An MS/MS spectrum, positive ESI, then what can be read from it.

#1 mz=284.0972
strong (>30%): 152.0555
medium (5-30%): 84.9565 109.0499 110.0348 124.0429 128.0269 135.0260 138.1373 145.9897 153.0368 153.0634 157.0969 171.0025 183.9818 184.0061 192.8947 198.9154 202.8585 208.8859 212.1369 214.0378 218.8551 220.0833 224.9262 228.9033 234.9222 244.9734 269.1677
Call: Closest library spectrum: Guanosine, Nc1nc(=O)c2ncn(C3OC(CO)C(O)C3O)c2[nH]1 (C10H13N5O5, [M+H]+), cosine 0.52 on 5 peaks; too weak to name it. No formula scored well. Mass differences fit C5H8O4 to 152.0555. Small ions: 110.0348 C4H4N3O+. It comes off at 57 s.

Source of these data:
Source: Rattus norvegicus
Acquired on: maXis
Method: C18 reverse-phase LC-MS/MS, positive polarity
Material: feces
Project: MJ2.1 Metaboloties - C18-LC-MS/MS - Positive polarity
